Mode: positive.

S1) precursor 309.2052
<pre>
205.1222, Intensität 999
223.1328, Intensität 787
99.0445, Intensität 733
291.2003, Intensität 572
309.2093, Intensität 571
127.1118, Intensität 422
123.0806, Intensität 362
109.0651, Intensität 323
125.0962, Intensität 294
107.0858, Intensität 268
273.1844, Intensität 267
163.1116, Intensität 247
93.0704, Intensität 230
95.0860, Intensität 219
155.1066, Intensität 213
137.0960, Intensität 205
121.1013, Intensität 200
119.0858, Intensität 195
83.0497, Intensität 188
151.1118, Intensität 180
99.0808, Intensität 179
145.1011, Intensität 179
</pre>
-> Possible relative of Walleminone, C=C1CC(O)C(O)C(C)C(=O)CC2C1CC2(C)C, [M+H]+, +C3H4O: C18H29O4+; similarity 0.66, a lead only. Formula candidates: C18H29O4+ (93% of fragment height). Assuming C18H29O4+: fragments: 273.1844 C18H25O2+, 223.1328 C13H19O3+, 205.1222 C13H17O2+, 163.1116 C11H15O+, 155.1066 C9H15O2+, 151.1118 C10H15O+, 145.1011 C11H13+, 137.0960 C9H13O+, 127.1118 C8H15O+, 121.1013 C9H13+, 119.0858 C9H11+, 109.0651 C7H9O+, 107.0858 C8H11+, 99.0808 C6H11O+, 99.0445 C5H7O2+, 95.0860 C7H11+, 93.0704 C7H9+, 83.0497 C5H7O+. Precursor loses 2 H2O to 273.1844. Elutes at 3.7 min.

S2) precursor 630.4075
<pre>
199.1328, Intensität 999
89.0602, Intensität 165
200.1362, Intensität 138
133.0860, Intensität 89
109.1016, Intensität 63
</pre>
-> Ion formula probably C29H60NO13+. (p = 0.54). Elutes at 3.7 min.
Peak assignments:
- 199.1328: C11H19O3+
- 133.0860: C6H13O3+
- 109.1016: C8H13+
- 89.0602: C4H9O2+

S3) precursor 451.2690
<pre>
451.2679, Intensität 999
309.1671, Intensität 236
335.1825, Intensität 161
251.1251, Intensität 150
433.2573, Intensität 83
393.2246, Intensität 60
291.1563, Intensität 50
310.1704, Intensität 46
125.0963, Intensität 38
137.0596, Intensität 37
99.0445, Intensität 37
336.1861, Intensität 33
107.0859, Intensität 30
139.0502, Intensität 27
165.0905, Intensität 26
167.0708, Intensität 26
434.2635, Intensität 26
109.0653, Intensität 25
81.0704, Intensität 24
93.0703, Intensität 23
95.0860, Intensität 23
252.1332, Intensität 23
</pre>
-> Low-mass fragments fit 139.0502 C6H7N2O2+, 109.0653 C7H9O+, 107.0859 C8H11+, 99.0445 C5H7O2+, 95.0860 C7H11+, 93.0703 C7H9+, 81.0704 C6H9+. Elutes at 3.7 min.

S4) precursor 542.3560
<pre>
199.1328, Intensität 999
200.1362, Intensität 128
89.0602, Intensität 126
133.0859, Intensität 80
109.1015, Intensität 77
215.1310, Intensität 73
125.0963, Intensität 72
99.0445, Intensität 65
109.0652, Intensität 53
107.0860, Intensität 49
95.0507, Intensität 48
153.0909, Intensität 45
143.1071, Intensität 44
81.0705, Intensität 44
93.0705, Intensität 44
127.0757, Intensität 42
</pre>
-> Ion formula probably C25H52NO11+. This scan alone may not settle the call. (p = 0.66). Elutes at 3.8 min.
Peak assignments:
- 199.1328: C11H19O3+
- 153.0909: C9H13O2+
- 143.1071: C8H15O2+
- 133.0859: C6H13O3+
- 127.0757: C7H11O2+
- 109.1015: C8H13+
- 109.0652: C7H9O+
- 107.0860: C8H11+
- 99.0445: C5H7O2+
- 93.0705: C7H9+
- 89.0602: C4H9O2+
- 81.0705: C6H9+

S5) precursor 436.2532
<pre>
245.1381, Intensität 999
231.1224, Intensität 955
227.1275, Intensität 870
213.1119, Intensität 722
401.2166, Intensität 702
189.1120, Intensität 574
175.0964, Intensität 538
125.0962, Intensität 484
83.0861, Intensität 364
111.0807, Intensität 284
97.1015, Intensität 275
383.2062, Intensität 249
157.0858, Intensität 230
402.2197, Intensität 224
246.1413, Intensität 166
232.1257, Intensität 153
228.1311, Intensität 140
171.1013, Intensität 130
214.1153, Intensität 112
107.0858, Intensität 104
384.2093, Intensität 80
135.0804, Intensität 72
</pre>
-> Ion formula probably C20H38NO9+. Elutes at 3.8 min.
Peak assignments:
- 401.2166: C20H33O8+ (H2O + NH3 lost)
- 383.2062: C20H31O7+ (2 H2O + NH3 lost)
- 245.1381: C12H21O5+
- 231.1224: C11H19O5+
- 227.1275: C12H19O4+
- 213.1119: C11H17O4+
- 189.1120: C9H17O4+
- 175.0964: C8H15O4+
- 171.1013: C9H15O3+
- 157.0858: C8H13O3+
- 135.0804: C9H11O+
- 111.0807: C7H11O+
- 107.0858: C8H11+
- 97.1015: C7H13+
- 83.0861: C6H11+

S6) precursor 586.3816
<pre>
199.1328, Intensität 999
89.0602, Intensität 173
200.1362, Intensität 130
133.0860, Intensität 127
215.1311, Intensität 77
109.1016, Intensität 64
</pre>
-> Ion C27H56NO12+, likely [M+NH4]+ of C27H52O12; structure open. (p = 0.77). Elutes at 3.8 min.
Peak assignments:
- 199.1328: C11H19O3+
- 133.0860: C6H13O3+
- 109.1016: C8H13+
- 89.0602: C4H9O2+

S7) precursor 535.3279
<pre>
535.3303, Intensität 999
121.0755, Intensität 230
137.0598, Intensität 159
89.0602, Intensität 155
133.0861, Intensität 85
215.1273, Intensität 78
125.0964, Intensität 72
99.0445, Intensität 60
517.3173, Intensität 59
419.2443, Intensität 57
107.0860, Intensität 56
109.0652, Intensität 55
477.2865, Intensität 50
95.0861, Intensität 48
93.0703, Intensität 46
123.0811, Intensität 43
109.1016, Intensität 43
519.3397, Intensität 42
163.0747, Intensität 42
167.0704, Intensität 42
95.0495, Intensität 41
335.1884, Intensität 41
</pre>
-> Precursor loses H2O to 517.3173. Low-mass fragments fit 133.0861 C6H13O3+, 121.0755 C7H9N2+, 109.1016 C8H13+, 109.0652 C7H9O+, 107.0860 C8H11+, 99.0445 C5H7O2+, 95.0861 C7H11+, 95.0495 C6H7O+, 93.0703 C7H9+, 89.0602 C4H9O2+. Elutes at 3.8 min.

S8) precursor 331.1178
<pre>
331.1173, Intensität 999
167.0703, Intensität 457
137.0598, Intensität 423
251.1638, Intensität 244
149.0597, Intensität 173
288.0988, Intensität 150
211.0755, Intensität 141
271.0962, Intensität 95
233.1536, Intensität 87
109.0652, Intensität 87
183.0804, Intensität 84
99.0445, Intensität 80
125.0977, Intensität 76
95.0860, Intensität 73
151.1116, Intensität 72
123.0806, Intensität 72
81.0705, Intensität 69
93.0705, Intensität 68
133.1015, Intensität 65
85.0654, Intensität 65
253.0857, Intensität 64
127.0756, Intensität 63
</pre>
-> Ion C18H19O6+, likely [M+H]+ of C18H18O6; structure open. (p = 0.79). Elutes at 3.9 min.
Peak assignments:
- 331.1173: C18H19O6+ precursor
- 288.0988: C16H16O5+•
- 271.0962: C16H15O4+ (C2H4O2 lost)
- 253.0857: C16H13O3+ (C2H6O3 lost)
- 211.0755: C14H11O2+
- 183.0804: C13H11O+
- 167.0703: C9H11O3+
- 151.1116: C10H15O+
- 149.0597: C9H9O2+
- 137.0598: C8H9O2+
- 133.1015: C10H13+
- 127.0756: C7H11O2+
- 109.0652: C7H9O+
- 99.0445: C5H7O2+
- 95.0860: C7H11+
- 93.0705: C7H9+
- 85.0654: C5H9O+
- 81.0705: C6H9+

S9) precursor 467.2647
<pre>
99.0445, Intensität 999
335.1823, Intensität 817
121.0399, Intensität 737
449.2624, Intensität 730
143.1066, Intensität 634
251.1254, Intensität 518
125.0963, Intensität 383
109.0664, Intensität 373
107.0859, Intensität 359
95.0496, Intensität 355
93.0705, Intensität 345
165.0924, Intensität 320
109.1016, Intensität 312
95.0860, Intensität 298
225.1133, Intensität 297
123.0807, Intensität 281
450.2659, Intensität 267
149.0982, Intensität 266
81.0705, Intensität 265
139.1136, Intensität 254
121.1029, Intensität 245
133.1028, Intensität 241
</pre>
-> Ion formula probably C25H39O8+. This scan alone may not settle the call. Elutes at 3.9 min.

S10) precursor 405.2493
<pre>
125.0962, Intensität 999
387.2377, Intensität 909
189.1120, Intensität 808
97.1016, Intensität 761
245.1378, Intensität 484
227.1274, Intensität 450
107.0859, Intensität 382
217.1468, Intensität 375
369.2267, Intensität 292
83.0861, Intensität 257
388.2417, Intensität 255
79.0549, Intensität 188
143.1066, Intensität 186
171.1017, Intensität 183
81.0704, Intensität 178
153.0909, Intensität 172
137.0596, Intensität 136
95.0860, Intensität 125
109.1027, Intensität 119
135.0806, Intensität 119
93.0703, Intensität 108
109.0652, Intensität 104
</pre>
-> Ion formula probably C20H37O8+. Elutes at 3.9 min.
Peak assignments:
- 387.2377: C20H35O7+ (H2O lost)
- 369.2267: C20H33O6+ (2 H2O lost)
- 245.1378: C12H21O5+
- 227.1274: C12H19O4+
- 189.1120: C9H17O4+
- 171.1017: C9H15O3+
- 153.0909: C9H13O2+
- 143.1066: C8H15O2+
- 137.0596: C8H9O2+
- 135.0806: C9H11O+
- 109.0652: C7H9O+
- 107.0859: C8H11+
- 97.1016: C7H13+
- 95.0860: C7H11+
- 93.0703: C7H9+
- 83.0861: C6H11+
- 81.0704: C6H9+
- 79.0549: C6H7+

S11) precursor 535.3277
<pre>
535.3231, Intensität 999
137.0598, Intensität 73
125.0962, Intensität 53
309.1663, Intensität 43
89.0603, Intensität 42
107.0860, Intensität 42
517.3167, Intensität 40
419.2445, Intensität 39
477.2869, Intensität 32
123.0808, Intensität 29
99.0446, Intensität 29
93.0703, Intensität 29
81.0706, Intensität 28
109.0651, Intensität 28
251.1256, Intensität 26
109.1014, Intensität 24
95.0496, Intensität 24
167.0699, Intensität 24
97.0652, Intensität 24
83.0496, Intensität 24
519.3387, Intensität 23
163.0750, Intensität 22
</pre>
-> Precursor loses H2O to 517.3167. Low-mass fragments fit 109.1014 C8H13+, 109.0651 C7H9O+, 107.0860 C8H11+, 99.0446 C5H7O2+, 97.0652 C6H9O+, 95.0496 C6H7O+, 93.0703 C7H9+, 89.0603 C4H9O2+, 83.0496 C5H7O+, 81.0706 C6H9+. Elutes at 3.9 min.

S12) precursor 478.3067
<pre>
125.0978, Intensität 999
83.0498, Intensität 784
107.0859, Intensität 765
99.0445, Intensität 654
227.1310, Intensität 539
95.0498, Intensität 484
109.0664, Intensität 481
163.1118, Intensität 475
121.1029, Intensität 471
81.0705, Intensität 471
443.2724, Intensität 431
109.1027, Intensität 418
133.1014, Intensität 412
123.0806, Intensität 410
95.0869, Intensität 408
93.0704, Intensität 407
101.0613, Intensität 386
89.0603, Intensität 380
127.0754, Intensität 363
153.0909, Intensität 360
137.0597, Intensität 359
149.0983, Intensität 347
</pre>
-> Low-mass fragments fit 163.1118 C11H15O+, 133.1014 C10H13+, 127.0754 C7H11O2+, 107.0859 C8H11+, 99.0445 C5H7O2+, 95.0498 C6H7O+, 93.0704 C7H9+, 89.0603 C4H9O2+, 83.0498 C5H7O+, 81.0705 C6H9+. Elutes at 3.9 min.

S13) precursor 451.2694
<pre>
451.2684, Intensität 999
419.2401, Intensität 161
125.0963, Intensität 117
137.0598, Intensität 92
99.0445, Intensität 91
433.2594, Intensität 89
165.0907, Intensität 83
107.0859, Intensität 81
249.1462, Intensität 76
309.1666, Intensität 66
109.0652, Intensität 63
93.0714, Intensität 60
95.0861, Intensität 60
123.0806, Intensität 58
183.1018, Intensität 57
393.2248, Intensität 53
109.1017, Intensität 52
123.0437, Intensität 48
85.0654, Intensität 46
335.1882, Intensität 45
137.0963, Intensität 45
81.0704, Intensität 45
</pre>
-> Precursor loses H2O to 433.2594. Low-mass fragments fit 137.0963 C9H13O+, 109.1017 C8H13+, 109.0652 C7H9O+, 107.0859 C8H11+, 99.0445 C5H7O2+, 95.0861 C7H11+, 85.0654 C5H9O+, 81.0704 C6H9+. Elutes at 3.9 min.

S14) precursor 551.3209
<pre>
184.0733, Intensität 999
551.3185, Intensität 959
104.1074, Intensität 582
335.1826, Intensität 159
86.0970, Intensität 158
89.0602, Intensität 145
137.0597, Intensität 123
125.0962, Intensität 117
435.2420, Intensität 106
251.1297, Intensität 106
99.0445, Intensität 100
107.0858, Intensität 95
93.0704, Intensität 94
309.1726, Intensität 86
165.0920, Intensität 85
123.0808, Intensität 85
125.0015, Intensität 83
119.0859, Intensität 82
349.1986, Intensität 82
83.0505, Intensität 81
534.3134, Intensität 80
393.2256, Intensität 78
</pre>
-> Low-mass fragments fit 119.0859 C9H11+, 107.0858 C8H11+, 104.1074 C5H14NO+, 99.0445 C5H7O2+, 93.0704 C7H9+, 89.0602 C4H9O2+, 86.0970 C5H12N+. Elutes at 4.0 min.

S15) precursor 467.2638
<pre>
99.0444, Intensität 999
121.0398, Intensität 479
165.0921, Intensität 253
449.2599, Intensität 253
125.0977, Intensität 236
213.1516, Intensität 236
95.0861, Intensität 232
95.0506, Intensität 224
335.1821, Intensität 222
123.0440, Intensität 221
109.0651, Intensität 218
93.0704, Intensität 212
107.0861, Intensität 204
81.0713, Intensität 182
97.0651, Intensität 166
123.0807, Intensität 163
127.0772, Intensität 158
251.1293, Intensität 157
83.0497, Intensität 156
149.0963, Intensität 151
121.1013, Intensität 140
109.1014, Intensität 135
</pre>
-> Low-mass fragments fit 149.0963 C10H13O+, 121.1013 C9H13+, 109.1014 C8H13+, 109.0651 C7H9O+, 107.0861 C8H11+, 99.0444 C5H7O2+, 97.0651 C6H9O+, 95.0861 C7H11+, 93.0704 C7H9+, 83.0497 C5H7O+. Elutes at 4.0 min.

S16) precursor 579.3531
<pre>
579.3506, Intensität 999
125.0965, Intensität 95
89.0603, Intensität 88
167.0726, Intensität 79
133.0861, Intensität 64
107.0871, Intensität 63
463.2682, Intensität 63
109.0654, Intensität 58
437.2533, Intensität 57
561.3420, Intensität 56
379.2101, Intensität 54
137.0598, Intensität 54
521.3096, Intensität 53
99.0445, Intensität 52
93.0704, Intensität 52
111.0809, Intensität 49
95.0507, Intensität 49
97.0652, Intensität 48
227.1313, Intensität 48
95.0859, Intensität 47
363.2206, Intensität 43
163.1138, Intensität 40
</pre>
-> Ion formula probably C32H51O9+. This scan alone may not settle the call. Elutes at 4.0 min.

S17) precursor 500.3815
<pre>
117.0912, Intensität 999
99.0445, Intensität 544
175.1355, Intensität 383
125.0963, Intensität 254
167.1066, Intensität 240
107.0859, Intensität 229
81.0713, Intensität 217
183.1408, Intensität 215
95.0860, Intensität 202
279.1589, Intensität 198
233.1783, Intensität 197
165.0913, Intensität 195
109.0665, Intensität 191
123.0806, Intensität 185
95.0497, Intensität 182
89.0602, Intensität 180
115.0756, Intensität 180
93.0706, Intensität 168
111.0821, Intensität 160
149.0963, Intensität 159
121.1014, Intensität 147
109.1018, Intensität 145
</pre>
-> Ion formula probably C24H54NO9+. (p = 0.78). Elutes at 4.0 min.
Peak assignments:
- 233.1783: C15H23NO+•
- 175.1355: C12H17N+•
- 167.1066: C10H15O2+
- 165.0913: C10H13O2+
- 149.0963: C10H13O+
- 121.1014: C9H13+
- 117.0912: C6H13O2+
- 115.0756: C6H11O2+
- 109.1018: C8H13+
- 107.0859: C8H11+
- 99.0445: C5H7O2+
- 95.0860: C7H11+
- 95.0497: C6H7O+
- 93.0706: C7H9+
- 89.0602: C4H9O2+

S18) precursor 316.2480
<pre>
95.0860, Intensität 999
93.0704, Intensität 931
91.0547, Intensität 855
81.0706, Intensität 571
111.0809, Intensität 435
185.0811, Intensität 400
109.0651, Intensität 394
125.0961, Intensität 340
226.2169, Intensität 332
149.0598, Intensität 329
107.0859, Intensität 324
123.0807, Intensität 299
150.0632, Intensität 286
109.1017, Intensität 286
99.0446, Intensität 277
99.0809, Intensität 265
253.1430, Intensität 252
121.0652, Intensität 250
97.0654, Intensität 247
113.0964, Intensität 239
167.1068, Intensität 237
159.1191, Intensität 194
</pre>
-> Ion formula probably C17H34NO4+. (p = 0.79). Elutes at 4.0 min.
Peak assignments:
- 226.2169: C14H28NO+ (C3H6O3 lost)
- 167.1068: C10H15O2+
- 149.0598: C9H9O2+
- 121.0652: C8H9O+
- 113.0964: C7H13O+
- 111.0809: C7H11O+
- 109.1017: C8H13+
- 109.0651: C7H9O+
- 107.0859: C8H11+
- 99.0809: C6H11O+
- 99.0446: C5H7O2+
- 97.0654: C6H9O+
- 95.0860: C7H11+
- 93.0704: C7H9+
- 91.0547: C7H7+
- 81.0706: C6H9+

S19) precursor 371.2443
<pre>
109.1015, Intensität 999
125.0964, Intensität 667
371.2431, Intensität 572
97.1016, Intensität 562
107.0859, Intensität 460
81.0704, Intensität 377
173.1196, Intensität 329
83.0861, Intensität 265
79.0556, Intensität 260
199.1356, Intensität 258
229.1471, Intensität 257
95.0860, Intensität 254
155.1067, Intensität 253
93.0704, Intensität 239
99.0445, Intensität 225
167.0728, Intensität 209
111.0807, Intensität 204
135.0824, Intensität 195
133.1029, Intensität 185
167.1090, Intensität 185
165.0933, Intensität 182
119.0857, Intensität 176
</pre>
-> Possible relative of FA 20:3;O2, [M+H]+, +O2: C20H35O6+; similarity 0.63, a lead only. Low-mass fragments fit 119.0857 C9H11+, 111.0807 C7H11O+, 109.1015 C8H13+, 107.0859 C8H11+, 99.0445 C5H7O2+, 97.1016 C7H13+, 95.0860 C7H11+, 93.0704 C7H9+, 83.0861 C6H11+, 81.0704 C6H9+. Elutes at 4.1 min.

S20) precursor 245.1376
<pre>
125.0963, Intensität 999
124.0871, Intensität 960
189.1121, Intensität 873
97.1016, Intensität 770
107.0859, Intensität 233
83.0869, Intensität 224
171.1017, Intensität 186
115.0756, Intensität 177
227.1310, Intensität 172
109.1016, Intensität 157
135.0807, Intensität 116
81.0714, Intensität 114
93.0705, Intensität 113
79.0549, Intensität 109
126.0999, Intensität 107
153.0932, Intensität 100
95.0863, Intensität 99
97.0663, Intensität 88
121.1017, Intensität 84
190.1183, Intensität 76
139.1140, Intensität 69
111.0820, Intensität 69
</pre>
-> Low-mass fragments fit 121.1017 C9H13+, 115.0756 C6H11O2+, 109.1016 C8H13+, 107.0859 C8H11+, 97.1016 C7H13+, 95.0863 C7H11+, 93.0705 C7H9+, 79.0549 C6H7+. Elutes at 4.1 min.

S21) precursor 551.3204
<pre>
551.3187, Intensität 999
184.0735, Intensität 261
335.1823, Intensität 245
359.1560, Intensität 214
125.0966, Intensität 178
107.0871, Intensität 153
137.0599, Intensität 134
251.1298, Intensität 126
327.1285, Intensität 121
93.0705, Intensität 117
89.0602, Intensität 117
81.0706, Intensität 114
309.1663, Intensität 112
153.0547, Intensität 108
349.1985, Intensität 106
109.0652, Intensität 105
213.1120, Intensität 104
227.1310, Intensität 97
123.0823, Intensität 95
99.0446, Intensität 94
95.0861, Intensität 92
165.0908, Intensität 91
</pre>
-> Low-mass fragments fit 153.0547 C8H9O3+, 109.0652 C7H9O+, 99.0446 C5H7O2+, 95.0861 C7H11+, 93.0705 C7H9+, 89.0602 C4H9O2+, 81.0706 C6H9+. Elutes at 4.1 min.

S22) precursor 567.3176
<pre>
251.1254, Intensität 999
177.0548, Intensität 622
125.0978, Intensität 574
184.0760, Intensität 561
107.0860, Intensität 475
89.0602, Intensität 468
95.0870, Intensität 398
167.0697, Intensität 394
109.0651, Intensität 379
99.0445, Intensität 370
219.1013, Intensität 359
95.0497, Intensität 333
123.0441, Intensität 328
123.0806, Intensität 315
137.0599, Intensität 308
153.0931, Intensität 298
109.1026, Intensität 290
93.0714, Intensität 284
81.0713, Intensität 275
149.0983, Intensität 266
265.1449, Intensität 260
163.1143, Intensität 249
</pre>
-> Low-mass fragments fit 123.0441 C7H7O2+, 109.0651 C7H9O+, 107.0860 C8H11+, 99.0445 C5H7O2+, 95.0497 C6H7O+, 89.0602 C4H9O2+. Elutes at 4.1 min.

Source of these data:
Listed for the study as a whole: Homo sapiens, environmental samples
Acquired on: Orbitrap (Q-Exactive)
Preparation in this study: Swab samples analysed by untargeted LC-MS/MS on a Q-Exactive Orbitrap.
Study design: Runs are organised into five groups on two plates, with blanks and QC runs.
Material: swab
MassIVE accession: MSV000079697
